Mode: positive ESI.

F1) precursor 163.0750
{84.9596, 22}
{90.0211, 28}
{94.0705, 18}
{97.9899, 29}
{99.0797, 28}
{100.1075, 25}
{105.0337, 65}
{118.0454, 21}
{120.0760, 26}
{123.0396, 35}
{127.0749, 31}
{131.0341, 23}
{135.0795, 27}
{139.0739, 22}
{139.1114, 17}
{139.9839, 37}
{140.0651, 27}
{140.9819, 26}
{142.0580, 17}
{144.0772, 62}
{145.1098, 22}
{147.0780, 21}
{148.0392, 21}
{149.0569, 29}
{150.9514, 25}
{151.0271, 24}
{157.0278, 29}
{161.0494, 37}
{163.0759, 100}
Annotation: Mass differences fit CO to 135.0795. Tentative composition C10H11O2+. A better scan would help confirm this. Much of the strong signal is not assigned to this ion. Retention 2.2 min.

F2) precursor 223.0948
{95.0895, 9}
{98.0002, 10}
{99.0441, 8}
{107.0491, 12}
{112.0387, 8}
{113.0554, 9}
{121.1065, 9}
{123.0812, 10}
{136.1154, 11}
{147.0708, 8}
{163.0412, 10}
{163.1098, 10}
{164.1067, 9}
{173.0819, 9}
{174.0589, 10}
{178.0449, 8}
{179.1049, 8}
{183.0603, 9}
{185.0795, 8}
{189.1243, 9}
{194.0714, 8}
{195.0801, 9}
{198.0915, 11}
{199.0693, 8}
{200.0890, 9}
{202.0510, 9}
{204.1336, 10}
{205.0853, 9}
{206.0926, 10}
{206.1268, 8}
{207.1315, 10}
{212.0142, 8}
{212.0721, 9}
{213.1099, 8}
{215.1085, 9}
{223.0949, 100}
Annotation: Mass differences fit H2O to 205.0853, CO2 to 179.1049. Tentative composition C10H16NaO4+. This ion alone may not settle the call. Retention 2.2 min.

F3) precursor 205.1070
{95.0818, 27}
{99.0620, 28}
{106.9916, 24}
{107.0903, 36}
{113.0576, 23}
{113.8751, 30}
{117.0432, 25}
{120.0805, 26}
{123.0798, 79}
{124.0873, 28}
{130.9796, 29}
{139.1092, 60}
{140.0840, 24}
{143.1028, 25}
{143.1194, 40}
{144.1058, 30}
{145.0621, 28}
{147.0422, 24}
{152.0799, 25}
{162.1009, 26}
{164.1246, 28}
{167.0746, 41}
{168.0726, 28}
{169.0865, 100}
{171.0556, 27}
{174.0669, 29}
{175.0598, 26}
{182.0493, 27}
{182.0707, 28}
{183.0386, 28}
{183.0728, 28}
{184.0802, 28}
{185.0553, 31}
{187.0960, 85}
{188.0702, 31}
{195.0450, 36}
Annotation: Mass differences fit H2O to 187.0960, 2 H2O to 169.0865, HNCO to 162.1009. Tentative formulas, best first: C9H17O5+ (score 0.48, explains 27%). Retention 2.1 min.

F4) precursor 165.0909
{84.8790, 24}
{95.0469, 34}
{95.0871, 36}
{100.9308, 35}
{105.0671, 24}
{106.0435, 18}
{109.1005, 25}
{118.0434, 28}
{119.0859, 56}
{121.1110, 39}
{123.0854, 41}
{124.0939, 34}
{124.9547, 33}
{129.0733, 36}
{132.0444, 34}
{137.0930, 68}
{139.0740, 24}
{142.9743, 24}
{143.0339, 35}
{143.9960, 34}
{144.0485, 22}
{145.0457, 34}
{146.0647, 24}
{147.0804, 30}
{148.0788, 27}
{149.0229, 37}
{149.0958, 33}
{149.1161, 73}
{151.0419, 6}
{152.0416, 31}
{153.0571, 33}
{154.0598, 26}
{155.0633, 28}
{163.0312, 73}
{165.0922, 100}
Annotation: Mass differences fit H2O to 147.0804, CH2O2 to 119.0859. Assigned ions: 147.0804 C10H11O+, 139.0740 C8H11O2+, 119.0859 C9H11+, 109.1005 C8H13+, 95.0871 C7H11+. Tentative composition C10H13O2+. Much of the strong signal is not assigned to this ion. Retention 2.0 min.

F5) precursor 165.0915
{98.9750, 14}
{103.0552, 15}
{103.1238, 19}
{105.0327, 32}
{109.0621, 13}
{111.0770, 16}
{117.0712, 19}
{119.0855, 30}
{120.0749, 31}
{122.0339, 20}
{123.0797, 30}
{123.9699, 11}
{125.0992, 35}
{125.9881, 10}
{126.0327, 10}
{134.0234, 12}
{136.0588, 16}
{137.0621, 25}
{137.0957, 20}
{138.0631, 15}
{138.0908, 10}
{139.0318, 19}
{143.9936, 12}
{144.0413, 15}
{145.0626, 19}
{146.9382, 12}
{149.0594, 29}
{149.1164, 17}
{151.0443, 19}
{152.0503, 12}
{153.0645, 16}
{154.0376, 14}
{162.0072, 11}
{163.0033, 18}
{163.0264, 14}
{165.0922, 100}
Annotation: Mass differences fit CO to 137.0957, C2H2O to 123.0797, CH2O2 to 119.0855. Assigned ions: 123.0797 C8H11O+, 119.0855 C9H11+, 105.0327 C7H5O+. Tentative composition C10H13O2+. Much of the strong signal is not assigned to this ion. Retention 2.1 min.

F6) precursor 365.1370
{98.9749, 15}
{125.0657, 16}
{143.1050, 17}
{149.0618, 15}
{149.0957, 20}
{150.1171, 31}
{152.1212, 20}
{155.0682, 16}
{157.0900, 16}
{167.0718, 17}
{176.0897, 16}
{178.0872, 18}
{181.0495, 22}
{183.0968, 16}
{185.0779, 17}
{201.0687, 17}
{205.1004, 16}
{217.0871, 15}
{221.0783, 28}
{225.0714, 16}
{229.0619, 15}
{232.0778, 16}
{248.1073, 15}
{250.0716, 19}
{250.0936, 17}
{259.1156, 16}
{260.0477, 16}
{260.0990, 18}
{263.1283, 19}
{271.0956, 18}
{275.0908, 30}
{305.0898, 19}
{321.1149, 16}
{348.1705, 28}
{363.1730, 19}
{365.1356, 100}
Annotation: Tentative composition C20H22NaO5+. This ion alone may not settle the call. Retention 2.2 min.

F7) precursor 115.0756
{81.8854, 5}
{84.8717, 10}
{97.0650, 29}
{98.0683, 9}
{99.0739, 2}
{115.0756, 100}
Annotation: Mass differences fit H2O to 97.0650. Ion C6H11O2+, likely [M+H]+ of C6H10O2; structure open. Retention 1.9 min.
Structure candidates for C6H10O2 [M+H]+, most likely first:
  Gamma-Caprolactone, CCC1CCC(=O)O1 0.26
  4-hydroxy-2-methylpent-4-enal, C=C(O)CC(C)C=O 0.07
  none of these 0.67

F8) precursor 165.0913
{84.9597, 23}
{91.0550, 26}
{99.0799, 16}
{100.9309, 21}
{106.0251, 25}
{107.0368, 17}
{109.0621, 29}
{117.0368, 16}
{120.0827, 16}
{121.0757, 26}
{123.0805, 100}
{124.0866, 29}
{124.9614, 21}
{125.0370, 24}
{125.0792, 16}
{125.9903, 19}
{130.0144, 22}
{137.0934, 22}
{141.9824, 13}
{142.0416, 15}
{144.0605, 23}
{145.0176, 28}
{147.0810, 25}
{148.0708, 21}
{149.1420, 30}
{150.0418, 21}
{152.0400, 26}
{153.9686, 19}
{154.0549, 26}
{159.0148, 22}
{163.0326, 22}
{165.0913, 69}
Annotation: Mass differences fit H2O to 147.0810, C2H2O to 123.0805. Fragments with one fitting formula: 91.0550 C7H7+. Retention 2.0 min.

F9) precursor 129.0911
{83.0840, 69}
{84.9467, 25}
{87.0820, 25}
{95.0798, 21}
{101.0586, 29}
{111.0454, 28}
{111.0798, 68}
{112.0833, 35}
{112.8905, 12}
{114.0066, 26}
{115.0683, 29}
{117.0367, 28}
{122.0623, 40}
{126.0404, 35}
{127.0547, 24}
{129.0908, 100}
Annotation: Mass differences fit H2O to 111.0798, C2H4 to 101.0586. Tentative composition C7H13O2+. Retention 2.2 min.

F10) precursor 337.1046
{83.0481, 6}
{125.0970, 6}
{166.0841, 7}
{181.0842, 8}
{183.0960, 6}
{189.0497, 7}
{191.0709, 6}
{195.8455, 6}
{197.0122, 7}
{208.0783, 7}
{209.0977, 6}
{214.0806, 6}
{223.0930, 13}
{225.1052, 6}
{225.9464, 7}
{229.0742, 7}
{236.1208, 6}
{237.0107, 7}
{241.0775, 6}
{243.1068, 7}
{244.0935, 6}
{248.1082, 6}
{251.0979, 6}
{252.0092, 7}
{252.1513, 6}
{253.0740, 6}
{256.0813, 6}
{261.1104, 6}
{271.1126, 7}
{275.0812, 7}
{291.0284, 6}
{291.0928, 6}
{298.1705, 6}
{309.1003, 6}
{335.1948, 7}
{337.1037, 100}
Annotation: Tentative composition C18H18NaO5+. This ion alone may not settle the call. Retention 1.9 min.

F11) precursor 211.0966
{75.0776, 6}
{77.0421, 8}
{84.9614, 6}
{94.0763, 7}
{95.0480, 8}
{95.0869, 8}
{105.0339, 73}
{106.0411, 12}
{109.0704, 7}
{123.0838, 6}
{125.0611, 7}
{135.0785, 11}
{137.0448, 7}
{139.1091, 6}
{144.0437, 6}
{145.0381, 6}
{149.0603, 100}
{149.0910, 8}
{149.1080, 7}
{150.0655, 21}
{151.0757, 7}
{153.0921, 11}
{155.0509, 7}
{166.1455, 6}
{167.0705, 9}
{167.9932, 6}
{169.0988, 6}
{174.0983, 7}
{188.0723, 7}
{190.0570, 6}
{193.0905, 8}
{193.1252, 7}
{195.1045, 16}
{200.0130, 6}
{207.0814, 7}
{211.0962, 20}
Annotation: Ion C11H15O4+, likely [M+H]+ of C11H14O4; structure open. Retention 2.1 min.
Structure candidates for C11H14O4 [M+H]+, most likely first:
  2-(2-Hydroxyethoxy)ethyl benzoate, O=C(OCCOCCO)c1ccccc1 0.15
  none of these 0.85

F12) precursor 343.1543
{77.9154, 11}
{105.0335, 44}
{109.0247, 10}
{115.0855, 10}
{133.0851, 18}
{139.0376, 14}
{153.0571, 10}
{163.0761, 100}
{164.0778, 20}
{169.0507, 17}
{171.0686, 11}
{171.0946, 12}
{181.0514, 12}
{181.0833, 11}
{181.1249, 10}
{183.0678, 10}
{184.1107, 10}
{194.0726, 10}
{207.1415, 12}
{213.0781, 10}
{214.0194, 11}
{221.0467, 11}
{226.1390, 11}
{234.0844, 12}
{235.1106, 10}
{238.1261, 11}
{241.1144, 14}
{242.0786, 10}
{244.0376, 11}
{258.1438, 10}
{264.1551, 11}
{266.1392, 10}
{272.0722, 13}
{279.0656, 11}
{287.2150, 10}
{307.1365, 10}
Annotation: Ion C20H23O5+, likely [M+H]+ of C20H22O5; structure open. Retention 2.1 min.

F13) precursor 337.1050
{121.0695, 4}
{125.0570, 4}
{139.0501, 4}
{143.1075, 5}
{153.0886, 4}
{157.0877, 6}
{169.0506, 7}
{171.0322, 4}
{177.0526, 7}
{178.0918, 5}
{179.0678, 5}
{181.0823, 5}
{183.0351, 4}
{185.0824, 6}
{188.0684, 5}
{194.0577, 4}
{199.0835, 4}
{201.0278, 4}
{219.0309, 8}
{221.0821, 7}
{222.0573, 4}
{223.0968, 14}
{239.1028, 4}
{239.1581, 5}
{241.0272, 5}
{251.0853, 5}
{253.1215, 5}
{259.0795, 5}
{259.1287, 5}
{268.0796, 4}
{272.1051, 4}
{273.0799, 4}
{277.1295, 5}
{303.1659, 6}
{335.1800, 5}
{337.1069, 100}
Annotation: Tentative composition C18H18NaO5+. This ion alone may not settle the call. Retention 2.0 min.

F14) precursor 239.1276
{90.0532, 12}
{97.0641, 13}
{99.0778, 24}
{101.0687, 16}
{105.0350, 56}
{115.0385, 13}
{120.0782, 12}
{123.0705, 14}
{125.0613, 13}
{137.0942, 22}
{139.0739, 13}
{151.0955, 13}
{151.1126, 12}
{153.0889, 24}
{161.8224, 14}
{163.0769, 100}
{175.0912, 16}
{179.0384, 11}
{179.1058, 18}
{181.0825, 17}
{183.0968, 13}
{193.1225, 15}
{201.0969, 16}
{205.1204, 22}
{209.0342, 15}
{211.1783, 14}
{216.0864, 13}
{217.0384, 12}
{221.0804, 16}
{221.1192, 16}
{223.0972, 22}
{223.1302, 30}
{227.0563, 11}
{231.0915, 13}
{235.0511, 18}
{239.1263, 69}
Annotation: Mass differences fit CH2O2 to 193.1225, C2H4O2 to 179.1058. Tentative composition C13H19O4+. Retention 2.2 min.

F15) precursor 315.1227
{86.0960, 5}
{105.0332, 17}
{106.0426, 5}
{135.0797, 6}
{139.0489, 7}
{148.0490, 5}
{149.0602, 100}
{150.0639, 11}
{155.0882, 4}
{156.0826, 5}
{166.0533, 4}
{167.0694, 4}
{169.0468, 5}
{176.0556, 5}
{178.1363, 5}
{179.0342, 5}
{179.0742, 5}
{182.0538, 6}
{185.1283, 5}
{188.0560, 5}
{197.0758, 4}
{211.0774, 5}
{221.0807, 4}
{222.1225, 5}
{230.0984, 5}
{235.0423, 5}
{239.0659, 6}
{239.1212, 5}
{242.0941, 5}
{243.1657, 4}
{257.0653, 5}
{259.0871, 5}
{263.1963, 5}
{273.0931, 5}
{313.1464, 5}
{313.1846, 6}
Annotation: Fragment formulas: 149.0602 C9H9O2+, 135.0797 C9H11O+, 105.0332 C7H5O+. Tentative composition C18H19O5+. Retention 2.0 min.
Structure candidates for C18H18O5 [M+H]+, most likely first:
  Diethylene glycol dibenzoate, O=C(OCCOCCOC(=O)c1ccccc1)c1ccccc1 0.40
  none of these 0.60

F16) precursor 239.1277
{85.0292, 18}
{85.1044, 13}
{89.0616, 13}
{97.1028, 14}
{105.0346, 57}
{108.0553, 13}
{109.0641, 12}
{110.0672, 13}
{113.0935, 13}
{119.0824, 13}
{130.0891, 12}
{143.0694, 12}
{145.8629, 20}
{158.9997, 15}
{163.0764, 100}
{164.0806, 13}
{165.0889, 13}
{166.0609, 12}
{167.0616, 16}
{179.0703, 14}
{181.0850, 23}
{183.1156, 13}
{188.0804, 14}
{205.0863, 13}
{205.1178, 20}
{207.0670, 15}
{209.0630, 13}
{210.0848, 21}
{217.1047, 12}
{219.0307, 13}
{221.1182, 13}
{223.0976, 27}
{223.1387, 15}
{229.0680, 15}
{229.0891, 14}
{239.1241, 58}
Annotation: Mass differences fit H2O to 221.1182. Fragments with one fitting formula: 97.1028 C7H13+, 85.0292 C4H5O2+. Tentative formulas, best first: C13H19O4+ (score 0.89, explains 43%). If right, neutral C13H18O4, [M+H]+. Retention 2.2 min.

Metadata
Source: Homo sapiens
MS platform: maXis (Bruker Daltonics maXis series)
Preparation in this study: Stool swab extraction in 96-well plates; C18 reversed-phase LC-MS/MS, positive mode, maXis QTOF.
Material: human stool
Study: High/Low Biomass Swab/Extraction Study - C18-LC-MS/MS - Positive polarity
Tags: HighBiomass, LowBiomass
